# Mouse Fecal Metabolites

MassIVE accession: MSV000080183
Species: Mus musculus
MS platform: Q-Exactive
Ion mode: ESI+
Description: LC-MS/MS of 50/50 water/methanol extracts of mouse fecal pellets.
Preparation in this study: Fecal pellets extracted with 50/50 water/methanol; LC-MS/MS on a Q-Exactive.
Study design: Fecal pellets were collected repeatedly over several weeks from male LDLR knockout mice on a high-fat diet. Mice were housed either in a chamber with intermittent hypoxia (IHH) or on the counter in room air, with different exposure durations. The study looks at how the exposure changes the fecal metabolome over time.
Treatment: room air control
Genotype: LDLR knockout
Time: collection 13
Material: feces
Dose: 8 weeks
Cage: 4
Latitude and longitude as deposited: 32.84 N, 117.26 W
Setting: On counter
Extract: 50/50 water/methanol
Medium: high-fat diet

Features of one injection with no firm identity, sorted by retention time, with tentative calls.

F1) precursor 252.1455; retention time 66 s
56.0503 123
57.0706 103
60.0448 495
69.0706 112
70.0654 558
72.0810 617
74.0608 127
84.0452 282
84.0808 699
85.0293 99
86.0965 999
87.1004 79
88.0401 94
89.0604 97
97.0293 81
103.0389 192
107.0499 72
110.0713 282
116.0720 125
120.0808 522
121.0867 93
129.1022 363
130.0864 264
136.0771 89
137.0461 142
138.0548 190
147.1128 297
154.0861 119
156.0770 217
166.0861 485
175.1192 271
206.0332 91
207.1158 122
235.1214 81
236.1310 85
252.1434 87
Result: Best ion formula, uncertain: C10H22NO6+. Another ion of the same compound would help confirm this.

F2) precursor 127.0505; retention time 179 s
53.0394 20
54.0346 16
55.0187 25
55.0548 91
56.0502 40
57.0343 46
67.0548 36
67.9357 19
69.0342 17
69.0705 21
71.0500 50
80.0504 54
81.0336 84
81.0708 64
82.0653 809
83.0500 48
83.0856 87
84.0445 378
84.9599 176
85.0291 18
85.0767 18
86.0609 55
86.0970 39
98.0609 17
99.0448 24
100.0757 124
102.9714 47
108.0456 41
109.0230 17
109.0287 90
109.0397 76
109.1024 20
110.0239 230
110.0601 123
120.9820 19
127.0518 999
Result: Mass differences fit NH3 to 110.0239, HNCO to 84.0445. By mass alone: 110.0239 C5H4NO2+, 84.0445 C4H6NO+, 55.0548 C4H7+. Possible markers: 84.0445 (glutamate or glutamine fragment).

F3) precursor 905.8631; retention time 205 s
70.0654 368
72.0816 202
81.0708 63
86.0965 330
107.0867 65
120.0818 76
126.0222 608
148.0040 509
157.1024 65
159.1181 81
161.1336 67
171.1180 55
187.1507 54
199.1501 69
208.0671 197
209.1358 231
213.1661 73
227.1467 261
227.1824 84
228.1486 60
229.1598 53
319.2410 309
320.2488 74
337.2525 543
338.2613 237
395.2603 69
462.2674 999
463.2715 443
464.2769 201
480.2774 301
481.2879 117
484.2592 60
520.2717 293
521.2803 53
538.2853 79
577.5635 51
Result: By mass alone: 86.0965 C5H12N+, 72.0816 C4H10N+, 70.0654 C4H8N+. Possible markers: 86.0965 (leucine or isoleucine immonium), 70.0654 (proline immonium).

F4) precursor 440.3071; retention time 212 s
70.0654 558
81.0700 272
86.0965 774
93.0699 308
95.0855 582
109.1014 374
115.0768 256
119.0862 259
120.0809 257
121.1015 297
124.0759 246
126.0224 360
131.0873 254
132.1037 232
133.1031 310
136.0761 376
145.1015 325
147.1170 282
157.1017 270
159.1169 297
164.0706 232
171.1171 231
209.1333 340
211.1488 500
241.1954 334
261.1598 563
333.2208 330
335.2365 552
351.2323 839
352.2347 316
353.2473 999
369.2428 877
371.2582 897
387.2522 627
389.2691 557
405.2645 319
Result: By mass alone: 95.0855 C7H11+, 86.0965 C5H12N+, 70.0654 C4H8N+. Possible markers: 86.0965 (leucine or isoleucine immonium), 70.0654 (proline immonium).
